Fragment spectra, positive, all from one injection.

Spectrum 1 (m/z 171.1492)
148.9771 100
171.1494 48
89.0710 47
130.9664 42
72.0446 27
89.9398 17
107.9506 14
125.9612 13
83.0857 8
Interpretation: Main product ions: 89.0710 C3H9N2O+, 83.0857 C6H11+, 72.0446 C3H6NO+. Ion formula probably C9H19N2O+. Much of the strong signal is not assigned to this ion. Retention 124 s.

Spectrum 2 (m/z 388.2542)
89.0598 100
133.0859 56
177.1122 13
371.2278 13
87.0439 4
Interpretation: Losses from the precursor: NH3 to 371.2278. Fragment formulas: 371.2278 C16H35O9+, 177.1122 C8H17O4+, 133.0859 C6H13O3+, 89.0598 C4H9O2+. [M+NH4]+ of C16H34O9, probably Octaethylene glycol, OCCOCCOCCOCCOCCOCCOCCOCCO. Retention 147 s.
Candidates for C16H34O9 [M+NH4]+, with the chance of each: Octaethylene glycol, OCCOCCOCCOCCOCCOCCOCCOCCO, p=0.90 | not listed, p=0.10

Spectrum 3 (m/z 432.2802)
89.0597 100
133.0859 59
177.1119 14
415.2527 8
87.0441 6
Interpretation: [M+NH4]+ of C18H38O10, probably Nonaethylene glycol, OCCOCCOCCOCCOCCOCCOCCOCCOCCO. Retention 157 s.
Candidates for C18H38O10 [M+NH4]+, with the chance of each: Nonaethylene glycol, OCCOCCOCCOCCOCCOCCOCCOCCOCCO, p=0.88 | not listed, p=0.12

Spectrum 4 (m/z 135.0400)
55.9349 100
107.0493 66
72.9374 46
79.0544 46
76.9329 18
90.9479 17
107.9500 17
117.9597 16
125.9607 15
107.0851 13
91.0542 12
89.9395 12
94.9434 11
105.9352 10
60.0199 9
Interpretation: Fragments with one fitting formula: 79.0544 C6H7+. No formula scored well. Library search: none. Retention 142 s.

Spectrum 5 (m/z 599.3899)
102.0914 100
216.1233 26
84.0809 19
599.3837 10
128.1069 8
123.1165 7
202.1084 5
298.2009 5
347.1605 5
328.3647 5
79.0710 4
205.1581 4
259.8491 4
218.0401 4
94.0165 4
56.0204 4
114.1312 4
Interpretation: Fragments with one fitting formula: 128.1069 C7H14NO+, 123.1165 C9H15+, 102.0914 C5H12NO+, 84.0809 C5H10N+. Possible markers: 84.0809 (lysine or pipecolate immonium). No formula scored well. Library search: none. Retention 158 s.

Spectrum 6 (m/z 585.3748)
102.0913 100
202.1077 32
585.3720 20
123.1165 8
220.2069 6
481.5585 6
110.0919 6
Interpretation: Peaks explained: 220.2069 C15H26N+, 202.1077 C9H16NO4+, 123.1165 C9H15+, 102.0913 C5H12NO+. Ion formula probably C30H53N2O9+. Retention 139 s.
Candidates for C30H52N2O9 [M+H]+, with the chance of each: CC1(C)CC(OC(=O)CCC(=O)OC2CC(C)(C)N(CCOC(=O)CCC(=O)O)C(C)(C)C2)CC(C)(C)N1CCO (in silico), p=0.10 | not listed, p=0.90

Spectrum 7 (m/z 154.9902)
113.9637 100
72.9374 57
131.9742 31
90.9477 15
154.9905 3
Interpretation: Likely inorganic or metal-containing ion. Retention 128 s.

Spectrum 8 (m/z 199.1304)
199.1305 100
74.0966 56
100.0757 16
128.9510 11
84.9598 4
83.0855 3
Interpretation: Fragments with one fitting formula: 74.0966 C4H12N+. No formula scored well. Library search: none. Retention 147 s.

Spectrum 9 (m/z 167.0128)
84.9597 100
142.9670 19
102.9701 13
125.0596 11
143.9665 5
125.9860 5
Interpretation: Likely inorganic or metal-containing ion. Retention 167 s.

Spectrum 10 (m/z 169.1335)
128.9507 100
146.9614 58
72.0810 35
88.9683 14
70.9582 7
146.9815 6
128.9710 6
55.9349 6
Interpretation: Ion formula probably C9H17N2O+. Another ion of the same compound would help confirm this. Much of the strong signal is not assigned to this ion. Retention 162 s.

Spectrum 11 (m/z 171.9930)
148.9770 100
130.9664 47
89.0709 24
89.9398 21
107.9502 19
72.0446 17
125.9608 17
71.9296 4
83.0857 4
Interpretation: Likely inorganic or metal-containing ion. Retention 154 s.

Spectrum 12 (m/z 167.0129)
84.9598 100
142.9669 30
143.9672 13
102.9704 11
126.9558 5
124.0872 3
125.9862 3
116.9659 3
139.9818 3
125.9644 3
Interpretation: Likely inorganic or metal-containing ion. Retention 136 s.

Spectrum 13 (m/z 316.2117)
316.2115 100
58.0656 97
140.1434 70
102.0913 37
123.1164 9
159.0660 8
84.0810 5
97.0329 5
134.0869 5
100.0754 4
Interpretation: Ion formula probably C16H30NO5+. This scan alone may not settle the call. Retention 151 s.

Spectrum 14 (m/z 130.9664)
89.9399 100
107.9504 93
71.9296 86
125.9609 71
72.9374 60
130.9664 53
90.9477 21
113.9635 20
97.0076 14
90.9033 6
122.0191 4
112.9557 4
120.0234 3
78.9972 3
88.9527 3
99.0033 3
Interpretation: Likely inorganic or metal-containing ion. Retention 153 s.

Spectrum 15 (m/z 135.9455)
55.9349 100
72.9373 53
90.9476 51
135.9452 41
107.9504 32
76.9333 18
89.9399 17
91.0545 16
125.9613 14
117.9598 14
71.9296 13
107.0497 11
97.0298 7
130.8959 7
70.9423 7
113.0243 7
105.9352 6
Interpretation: Likely inorganic or metal-containing ion. Retention 126 s.

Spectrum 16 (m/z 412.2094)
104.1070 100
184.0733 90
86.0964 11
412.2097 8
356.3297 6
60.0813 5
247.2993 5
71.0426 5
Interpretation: Main product ions: 184.0733 C5H15NO4P+, 104.1070 C5H14NO+, 86.0964 C5H12N+. Tentatively the lipid LPC 9:1;O (C17H34NO8P, [M+H]+). Retention 160 s.

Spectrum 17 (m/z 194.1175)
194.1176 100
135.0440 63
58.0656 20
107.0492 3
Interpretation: Losses from the precursor: C3H9N to 135.0440. [M]+ of C11H16NO2; best candidate, uncertain: (4-carboxyphenyl)methyl-trimethylazanium, C[N+](C)(C)Cc1ccc(C(=O)O)cc1. Retention 124 s.
Candidates for C11H16NO2 [M]+, with the chance of each: (4-carboxyphenyl)methyl-trimethylazanium, C[N+](C)(C)Cc1ccc(C(=O)O)cc1, p=0.58 | (3-carboxyphenyl)methyl-trimethylazanium, C[N+](C)(C)Cc1cccc(C(=O)O)c1, p=0.06 | not listed, p=0.36

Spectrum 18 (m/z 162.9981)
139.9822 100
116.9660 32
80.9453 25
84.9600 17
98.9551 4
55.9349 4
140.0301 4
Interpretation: Likely inorganic or metal-containing ion. Retention 132 s.

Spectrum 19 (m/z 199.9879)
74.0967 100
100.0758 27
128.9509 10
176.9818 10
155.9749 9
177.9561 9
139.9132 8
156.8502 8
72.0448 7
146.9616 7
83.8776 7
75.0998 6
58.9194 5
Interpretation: Likely inorganic or metal-containing ion. This scan alone may not settle the call. Retention 133 s.

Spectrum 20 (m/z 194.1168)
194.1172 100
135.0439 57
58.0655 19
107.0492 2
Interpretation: Losses from the precursor: C3H9N to 135.0439. Peaks explained: 135.0439 C8H7O2+, 107.0492 C7H7O+, 58.0655 C3H8N+. [M]+ of C11H16NO2; best candidate, uncertain: (4-carboxyphenyl)methyl-trimethylazanium, C[N+](C)(C)Cc1ccc(C(=O)O)cc1. Retention 159 s.
Candidates for C11H16NO2 [M]+, with the chance of each: (4-carboxyphenyl)methyl-trimethylazanium, C[N+](C)(C)Cc1ccc(C(=O)O)cc1, p=0.58 | (3-carboxyphenyl)methyl-trimethylazanium, C[N+](C)(C)Cc1cccc(C(=O)O)c1, p=0.06 | not listed, p=0.36

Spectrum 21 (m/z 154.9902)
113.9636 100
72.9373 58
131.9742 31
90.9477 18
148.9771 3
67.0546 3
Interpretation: Likely inorganic or metal-containing ion. Retention 159 s.

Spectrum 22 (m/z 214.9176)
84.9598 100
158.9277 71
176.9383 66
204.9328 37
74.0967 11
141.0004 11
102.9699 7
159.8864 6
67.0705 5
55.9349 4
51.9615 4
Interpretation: Likely inorganic or metal-containing ion. Retention 142 s.

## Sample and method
Mass spectrometer: Q Exactive
Run type: blank
Data set: ABX 3D Mouse Plates 22-28
